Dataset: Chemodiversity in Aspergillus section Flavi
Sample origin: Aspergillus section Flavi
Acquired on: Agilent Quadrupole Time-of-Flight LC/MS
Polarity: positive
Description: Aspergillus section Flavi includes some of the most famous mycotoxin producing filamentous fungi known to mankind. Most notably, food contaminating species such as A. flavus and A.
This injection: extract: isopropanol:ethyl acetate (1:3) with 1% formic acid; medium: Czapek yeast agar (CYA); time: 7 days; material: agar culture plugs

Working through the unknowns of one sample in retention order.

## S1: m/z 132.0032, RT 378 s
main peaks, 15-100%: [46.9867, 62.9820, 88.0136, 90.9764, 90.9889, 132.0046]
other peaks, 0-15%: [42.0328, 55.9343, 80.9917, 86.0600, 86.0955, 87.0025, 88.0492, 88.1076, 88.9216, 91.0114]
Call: Reads as inorganic or metal-containing ion. This scan alone may not settle the call. Confidence 0.78.

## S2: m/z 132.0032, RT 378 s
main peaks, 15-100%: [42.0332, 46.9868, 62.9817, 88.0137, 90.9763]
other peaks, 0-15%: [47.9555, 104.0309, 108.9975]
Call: Reads as inorganic or metal-containing ion. Confidence 0.80.

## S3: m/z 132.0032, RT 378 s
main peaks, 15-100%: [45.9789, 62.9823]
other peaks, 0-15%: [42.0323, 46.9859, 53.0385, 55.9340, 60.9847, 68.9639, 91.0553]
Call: Reads as inorganic or metal-containing ion. Confidence 0.80.

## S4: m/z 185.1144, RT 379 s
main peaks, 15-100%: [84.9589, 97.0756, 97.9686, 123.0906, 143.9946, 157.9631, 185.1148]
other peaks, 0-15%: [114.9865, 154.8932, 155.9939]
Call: Reads as inorganic or metal-containing ion. This scan alone may not settle the call. Confidence 0.78.

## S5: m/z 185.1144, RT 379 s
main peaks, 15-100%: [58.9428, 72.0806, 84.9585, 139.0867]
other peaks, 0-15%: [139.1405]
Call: Reads as inorganic or metal-containing ion. This scan alone may not settle the call. Confidence 0.78.

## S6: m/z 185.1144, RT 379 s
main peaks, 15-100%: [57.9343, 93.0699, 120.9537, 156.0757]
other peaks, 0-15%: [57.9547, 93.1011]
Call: Reads as inorganic or metal-containing ion. This scan alone may not settle the call. Confidence 0.78.

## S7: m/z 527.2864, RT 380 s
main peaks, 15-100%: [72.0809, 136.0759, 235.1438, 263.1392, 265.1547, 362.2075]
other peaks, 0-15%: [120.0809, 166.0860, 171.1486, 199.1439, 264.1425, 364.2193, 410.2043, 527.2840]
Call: [M+H]+ of C28H38N4O6; a weak lead is Bilaid C, CC(C)C(NC(=O)C(N)Cc1ccc(O)cc1)C(=O)NC(C(=O)NC(Cc1ccccc1)C(=O)O)C(C)C or something close to it. Class: Carboxylic acids and derivatives. Confidence 0.57.
Peak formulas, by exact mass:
  m/z 527.2840 C28H39N4O6+ (precursor)
  m/z 362.2075 C19H28N3O4+
  m/z 265.1547 C14H21N2O3+
  m/z 263.1392 C14H19N2O3+
  m/z 235.1438 C13H19N2O2+
  m/z 199.1439 C10H19N2O2+
  m/z 166.0860 C9H12NO2+
  m/z 136.0759 C8H10NO+
  m/z 72.0809 C4H10N+
Ranked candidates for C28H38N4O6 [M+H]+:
  Bilaid C, CC(C)C(NC(=O)C(N)Cc1ccc(O)cc1)C(=O)NC(C(=O)NC(Cc1ccccc1)C(=O)O)C(C)C (57%)
  something else (43%)

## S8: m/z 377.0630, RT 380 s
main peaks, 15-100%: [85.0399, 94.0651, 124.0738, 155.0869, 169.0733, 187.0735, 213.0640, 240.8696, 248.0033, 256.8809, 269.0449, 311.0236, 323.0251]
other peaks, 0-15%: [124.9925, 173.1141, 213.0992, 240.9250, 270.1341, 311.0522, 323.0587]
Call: The ion is C19H14NaO7+. This ion alone may not settle the call. Much of the strong signal is not assigned to this ion.

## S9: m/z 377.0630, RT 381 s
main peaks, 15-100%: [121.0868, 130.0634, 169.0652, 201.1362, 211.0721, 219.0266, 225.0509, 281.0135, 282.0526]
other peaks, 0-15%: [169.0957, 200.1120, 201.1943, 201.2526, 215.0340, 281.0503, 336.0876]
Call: The ion is C19H14NaO7+. This ion alone may not settle the call.

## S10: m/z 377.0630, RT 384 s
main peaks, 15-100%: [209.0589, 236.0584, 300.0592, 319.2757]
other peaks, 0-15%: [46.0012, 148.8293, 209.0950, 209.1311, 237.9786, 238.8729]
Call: Likely formula C19H14O7 ([M+Na]+, ion C19H14NaO7+). This ion alone may not settle the call. Confidence 0.90.
Peak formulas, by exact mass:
  m/z 209.0950 C15H13O+
  m/z 209.0589 C14H9O2+

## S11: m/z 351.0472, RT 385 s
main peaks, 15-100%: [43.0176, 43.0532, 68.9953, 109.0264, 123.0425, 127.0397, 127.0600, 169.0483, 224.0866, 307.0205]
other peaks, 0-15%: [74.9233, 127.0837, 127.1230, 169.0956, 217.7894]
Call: Ion formula probably C17H12NaO7+. This scan alone may not settle the call.

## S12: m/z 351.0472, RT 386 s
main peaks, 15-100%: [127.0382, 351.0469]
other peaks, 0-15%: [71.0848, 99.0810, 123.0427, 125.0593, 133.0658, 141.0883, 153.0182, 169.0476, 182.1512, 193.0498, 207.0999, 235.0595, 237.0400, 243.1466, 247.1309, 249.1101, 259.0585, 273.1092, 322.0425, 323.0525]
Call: Ion formula probably C17H12NaO7+. This scan alone may not settle the call.

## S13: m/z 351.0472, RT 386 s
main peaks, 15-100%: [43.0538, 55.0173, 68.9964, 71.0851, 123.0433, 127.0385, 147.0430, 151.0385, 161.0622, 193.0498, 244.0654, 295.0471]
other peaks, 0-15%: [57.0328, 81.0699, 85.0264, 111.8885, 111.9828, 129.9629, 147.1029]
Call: Ion formula probably C17H12NaO7+. This scan alone may not settle the call. Confidence 0.68.
Peak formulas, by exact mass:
  m/z 193.0498 C10H9O4+
  m/z 151.0385 C8H7O3+
  m/z 147.0430 C9H7O2+
  m/z 127.0385 C6H7O3+
  m/z 123.0433 C7H7O2+
  m/z 68.9964 C3HO2+
  m/z 57.0328 C3H5O+
  m/z 55.0173 C3H3O+

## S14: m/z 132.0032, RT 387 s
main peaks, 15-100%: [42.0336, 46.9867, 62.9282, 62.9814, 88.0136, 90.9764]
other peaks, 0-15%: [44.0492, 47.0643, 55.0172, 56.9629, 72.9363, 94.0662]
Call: Reads as inorganic or metal-containing ion. Confidence 0.80.

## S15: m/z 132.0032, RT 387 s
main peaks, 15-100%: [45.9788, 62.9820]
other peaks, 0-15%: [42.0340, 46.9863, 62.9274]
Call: Reads as inorganic or metal-containing ion. Confidence 0.80.

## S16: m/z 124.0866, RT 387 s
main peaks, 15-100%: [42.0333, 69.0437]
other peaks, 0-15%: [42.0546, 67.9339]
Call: Likely formula C6H9N3 ([M+H]+, ion C6H10N3+). Confidence 0.74.
Peak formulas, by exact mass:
  m/z 69.0437 C3H5N2+
  m/z 42.0333 C2H4N+
Ranked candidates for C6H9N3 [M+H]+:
  1,5,8,8a-tetrahydroimidazo[1,2-a]pyrimidine, C1=CNC2NC=CN2C1 (6%)
  CC1=NC(=N)C(C)C=N1 (in silico) (5%)
  1,7-dimethyl-1,3,5-triazepine, CC1=CN=CN=CN1C (3%)
  something else (86%)

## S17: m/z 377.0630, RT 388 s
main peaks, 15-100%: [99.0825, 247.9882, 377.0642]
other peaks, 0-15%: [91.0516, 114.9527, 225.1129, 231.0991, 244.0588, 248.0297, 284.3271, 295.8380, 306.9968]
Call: Ion formula probably C19H14NaO7+. This scan alone may not settle the call.

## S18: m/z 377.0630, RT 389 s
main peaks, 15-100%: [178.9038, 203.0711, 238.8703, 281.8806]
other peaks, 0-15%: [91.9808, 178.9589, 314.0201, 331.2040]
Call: The ion is C19H14NaO7+. This ion alone may not settle the call. Much of the strong signal is not assigned to this ion.

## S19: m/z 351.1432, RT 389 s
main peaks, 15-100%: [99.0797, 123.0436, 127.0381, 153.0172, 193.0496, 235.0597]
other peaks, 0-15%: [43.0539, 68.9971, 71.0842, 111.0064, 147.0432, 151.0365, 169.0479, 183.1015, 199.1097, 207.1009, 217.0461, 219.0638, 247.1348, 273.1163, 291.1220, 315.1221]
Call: Ion formula probably C18H23O7+. Confidence 0.55.
Peak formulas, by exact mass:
  m/z 315.1221 C18H19O5+
  m/z 291.1220 C16H19O5+
  m/z 235.0597 C12H11O5+
  m/z 219.0638 C12H11O4+
  m/z 207.1009 C12H15O3+
  m/z 193.0496 C10H9O4+
  m/z 183.1015 C10H15O3+
  m/z 153.0172 C7H5O4+
  m/z 127.0381 C6H7O3+
  m/z 123.0436 C7H7O2+
  m/z 99.0797 C6H11O+
  m/z 68.9971 C3HO2+
  m/z 43.0539 C3H7+
Ranked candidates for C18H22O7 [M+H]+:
  CC1CC=CC(O)C(O)CCC2OC2c2cc(O)cc(O)c2C(=O)O1 (5%)
  CC1CC=CC(O)C(O)CCC(=O)Cc2cc(O)cc(O)c2C(=O)O1 (4%)
  Paecilomycin M, CC1CC=CC(O)C2CCC(O2)C(O)c2cc(O)cc(O)c2C(=O)O1 (3%)
  something else (88%)

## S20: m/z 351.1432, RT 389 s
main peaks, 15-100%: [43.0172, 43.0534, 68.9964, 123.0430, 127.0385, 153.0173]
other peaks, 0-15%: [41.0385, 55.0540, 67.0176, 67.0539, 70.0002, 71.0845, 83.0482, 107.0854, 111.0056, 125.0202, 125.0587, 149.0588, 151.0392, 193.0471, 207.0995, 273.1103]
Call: Ion formula probably C18H23O7+. Confidence 0.55.
Peak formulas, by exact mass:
  m/z 153.0173 C7H5O4+
  m/z 151.0392 C8H7O3+
  m/z 149.0588 C9H9O2+
  m/z 127.0385 C6H7O3+
  m/z 123.0430 C7H7O2+
  m/z 107.0854 C8H11+
  m/z 83.0482 C5H7O+
  m/z 71.0845 C5H11+
  m/z 68.9964 C3HO2+
  m/z 67.0539 C5H7+
  m/z 67.0176 C4H3O+
  m/z 55.0540 C4H7+
  m/z 43.0534 C3H7+
  m/z 43.0172 C2H3O+
  m/z 41.0385 C3H5+

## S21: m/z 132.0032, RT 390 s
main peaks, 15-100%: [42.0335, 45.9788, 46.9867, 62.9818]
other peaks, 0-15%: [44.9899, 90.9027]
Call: Reads as inorganic or metal-containing ion. Confidence 0.80.

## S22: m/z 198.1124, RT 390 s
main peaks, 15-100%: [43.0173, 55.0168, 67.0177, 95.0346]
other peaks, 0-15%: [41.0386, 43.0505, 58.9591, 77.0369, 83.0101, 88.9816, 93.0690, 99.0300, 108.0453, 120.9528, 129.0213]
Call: Ion formula probably C10H16NO3+. Confidence 0.81.
Peak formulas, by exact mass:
  m/z 93.0690 C7H9+
  m/z 67.0177 C4H3O+
  m/z 55.0168 C3H3O+
  m/z 43.0173 C2H3O+
